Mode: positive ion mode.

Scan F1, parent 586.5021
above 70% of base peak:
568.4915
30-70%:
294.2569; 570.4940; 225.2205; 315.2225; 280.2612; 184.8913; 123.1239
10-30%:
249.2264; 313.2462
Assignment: Tentative composition C34H68NO6+. Much of the strong signal is not assigned to this ion. Eluted at 487 s.

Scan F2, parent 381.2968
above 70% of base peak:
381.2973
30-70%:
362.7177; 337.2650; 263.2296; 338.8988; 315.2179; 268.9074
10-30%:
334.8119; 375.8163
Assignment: Composition C21H42NaO4+; not identified further. This ion alone may not settle the call. Much of the strong signal is not assigned to this ion. Eluted at 487 s.

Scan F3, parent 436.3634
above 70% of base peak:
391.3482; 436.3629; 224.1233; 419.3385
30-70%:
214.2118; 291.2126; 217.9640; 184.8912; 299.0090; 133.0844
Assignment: Losses from the precursor: NH3 to 419.3385. Eluted at 488 s.

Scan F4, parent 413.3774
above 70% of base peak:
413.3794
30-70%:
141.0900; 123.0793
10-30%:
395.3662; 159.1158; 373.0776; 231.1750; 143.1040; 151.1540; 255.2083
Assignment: Tentative composition C29H49O+. Much of the strong signal is not assigned to this ion. Eluted at 492 s.

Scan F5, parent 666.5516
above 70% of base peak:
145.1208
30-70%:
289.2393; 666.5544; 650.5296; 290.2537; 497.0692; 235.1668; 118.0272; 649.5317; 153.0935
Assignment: Tentative composition C36H76NO9+. A better scan would help confirm this. Eluted at 493 s.

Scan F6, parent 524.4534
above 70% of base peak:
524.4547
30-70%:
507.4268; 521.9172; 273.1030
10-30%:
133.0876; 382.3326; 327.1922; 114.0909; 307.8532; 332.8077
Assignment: Tentative composition C28H62NO7+. A better scan would help confirm this. Much of the strong signal is not assigned to this ion. Eluted at 496 s.

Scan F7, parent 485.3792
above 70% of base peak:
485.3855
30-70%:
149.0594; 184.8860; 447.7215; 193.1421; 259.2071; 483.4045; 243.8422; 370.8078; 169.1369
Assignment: Composition C26H54NaO6+; not identified further. This ion alone may not settle the call. Much of the strong signal is not assigned to this ion. Eluted at 498 s.

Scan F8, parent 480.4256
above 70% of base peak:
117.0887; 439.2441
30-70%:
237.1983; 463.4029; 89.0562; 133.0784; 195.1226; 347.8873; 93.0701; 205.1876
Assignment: Composition C26H58NO6+; not identified further. A better scan would help confirm this. Much of the strong signal is not assigned to this ion. Eluted at 498 s.

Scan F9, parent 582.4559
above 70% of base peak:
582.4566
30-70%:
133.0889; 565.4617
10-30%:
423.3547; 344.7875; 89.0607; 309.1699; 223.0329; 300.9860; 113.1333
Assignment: Fragments with one fitting formula: 113.1333 C8H17+, 89.0607 C4H9O2+. Commonly read as 89.0607 (polyethylene glycol unit), though other structures fit. Eluted at 499 s.

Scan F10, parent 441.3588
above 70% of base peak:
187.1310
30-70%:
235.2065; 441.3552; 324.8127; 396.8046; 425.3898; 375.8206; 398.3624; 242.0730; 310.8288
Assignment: Tentative composition C24H50NaO5+. This ion alone may not settle the call. Eluted at 501 s.

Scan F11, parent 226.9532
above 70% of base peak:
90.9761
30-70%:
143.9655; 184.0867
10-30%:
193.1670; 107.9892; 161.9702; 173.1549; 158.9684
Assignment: Likely inorganic or metal-containing ion. A better scan would help confirm this. Eluted at 505 s.

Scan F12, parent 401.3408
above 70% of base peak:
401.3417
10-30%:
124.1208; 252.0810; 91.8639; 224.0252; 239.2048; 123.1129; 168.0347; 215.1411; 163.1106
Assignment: Tentative composition C27H45O2+. Much of the strong signal is not assigned to this ion. Eluted at 506 s.

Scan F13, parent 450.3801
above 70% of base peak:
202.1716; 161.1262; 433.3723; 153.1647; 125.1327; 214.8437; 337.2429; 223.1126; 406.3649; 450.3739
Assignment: Fragments with one fitting formula: 153.1647 C11H21+, 125.1327 C9H17+. Eluted at 508 s.

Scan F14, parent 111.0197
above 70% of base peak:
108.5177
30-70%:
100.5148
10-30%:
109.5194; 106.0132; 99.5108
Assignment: Tentative composition C2H8O3P+. A better scan would help confirm this. Much of the strong signal is not assigned to this ion. Eluted at 517 s.

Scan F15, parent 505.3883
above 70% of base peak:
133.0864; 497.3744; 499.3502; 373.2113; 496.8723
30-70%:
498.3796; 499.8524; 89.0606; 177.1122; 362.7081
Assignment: Fragments with one fitting formula: 89.0606 C4H9O2+. Commonly read as 89.0606 (polyethylene glycol unit), though other structures fit. Eluted at 518 s.

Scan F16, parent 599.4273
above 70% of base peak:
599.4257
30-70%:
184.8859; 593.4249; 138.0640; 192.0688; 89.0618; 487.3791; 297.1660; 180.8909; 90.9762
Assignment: Tentative composition C35H60NaO6+. This ion alone may not settle the call. Much of the strong signal is not assigned to this ion. Eluted at 520 s.

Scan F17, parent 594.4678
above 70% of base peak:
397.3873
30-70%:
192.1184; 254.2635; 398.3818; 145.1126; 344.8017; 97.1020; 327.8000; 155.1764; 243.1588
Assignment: Tentative composition C35H64NO6+. A better scan would help confirm this. Much of the strong signal is not assigned to this ion. Eluted at 520 s.

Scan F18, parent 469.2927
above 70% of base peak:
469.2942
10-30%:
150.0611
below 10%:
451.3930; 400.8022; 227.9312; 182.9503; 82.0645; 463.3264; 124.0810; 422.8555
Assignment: Tentative composition C27H42NaO5+. This ion alone may not settle the call. Eluted at 521 s.

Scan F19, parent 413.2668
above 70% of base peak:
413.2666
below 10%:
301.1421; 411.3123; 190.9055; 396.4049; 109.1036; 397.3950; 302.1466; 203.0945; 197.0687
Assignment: Tentative composition C24H38NaO4+. Eluted at 522 s.

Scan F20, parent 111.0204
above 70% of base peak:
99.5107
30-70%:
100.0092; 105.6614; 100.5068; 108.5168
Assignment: Tentative composition C2H8O3P+. A better scan would help confirm this. Much of the strong signal is not assigned to this ion. Eluted at 523 s.

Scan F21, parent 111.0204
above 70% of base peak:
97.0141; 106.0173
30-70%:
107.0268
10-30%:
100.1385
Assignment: Tentative composition C2H8O3P+. A better scan would help confirm this. Much of the strong signal is not assigned to this ion. Eluted at 523 s.

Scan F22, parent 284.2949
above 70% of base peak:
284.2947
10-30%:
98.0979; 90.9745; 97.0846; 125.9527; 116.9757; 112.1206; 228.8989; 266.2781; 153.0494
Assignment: Tentative composition C18H38NO+. Eluted at 524 s.

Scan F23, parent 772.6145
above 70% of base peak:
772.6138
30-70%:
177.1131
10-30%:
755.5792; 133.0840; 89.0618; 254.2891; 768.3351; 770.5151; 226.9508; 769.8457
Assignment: Tentative composition C40H86NO12+. Much of the strong signal is not assigned to this ion. Eluted at 525 s.

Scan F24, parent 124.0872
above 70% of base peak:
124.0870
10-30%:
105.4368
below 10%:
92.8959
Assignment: Composition C6H10N3+; not identified further. A better scan would help confirm this. Eluted at 528 s.

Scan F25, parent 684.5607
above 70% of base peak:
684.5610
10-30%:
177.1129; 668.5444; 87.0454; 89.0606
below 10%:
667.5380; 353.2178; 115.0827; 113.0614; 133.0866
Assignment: Tentative composition C36H78NO10+. A better scan would help confirm this. Eluted at 528 s.

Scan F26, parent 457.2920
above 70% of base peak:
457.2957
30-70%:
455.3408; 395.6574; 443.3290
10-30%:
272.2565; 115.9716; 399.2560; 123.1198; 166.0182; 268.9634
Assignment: Tentative composition C26H42NaO5+. This ion alone may not settle the call. Much of the strong signal is not assigned to this ion. Eluted at 528 s.

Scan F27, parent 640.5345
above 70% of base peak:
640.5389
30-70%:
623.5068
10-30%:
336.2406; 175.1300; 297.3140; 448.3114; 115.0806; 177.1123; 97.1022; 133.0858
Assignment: Tentative composition C34H74NO9+. A better scan would help confirm this. Eluted at 529 s.

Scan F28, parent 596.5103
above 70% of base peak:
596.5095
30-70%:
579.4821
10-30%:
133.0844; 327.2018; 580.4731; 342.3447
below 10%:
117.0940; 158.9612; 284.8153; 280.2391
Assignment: Tentative composition C32H70NO8+. Eluted at 532 s.

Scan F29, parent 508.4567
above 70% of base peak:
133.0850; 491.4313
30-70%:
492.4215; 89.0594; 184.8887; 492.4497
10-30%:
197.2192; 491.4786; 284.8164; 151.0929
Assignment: Tentative composition C28H62NO6+. Much of the strong signal is not assigned to this ion. Eluted at 533 s.

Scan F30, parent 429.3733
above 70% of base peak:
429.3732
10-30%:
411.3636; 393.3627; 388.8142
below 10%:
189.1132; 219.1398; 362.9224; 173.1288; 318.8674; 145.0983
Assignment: Tentative composition C29H49O2+. Eluted at 533 s.

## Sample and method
Sample origin: Homo sapiens
Mass spectrometer: maXis
Material: skin swab, Face
Time: week 0.5
Method: C18 positive ESI, maXis Q-TOF
Treatment: personal products before study
Clinical group: healthy
Project: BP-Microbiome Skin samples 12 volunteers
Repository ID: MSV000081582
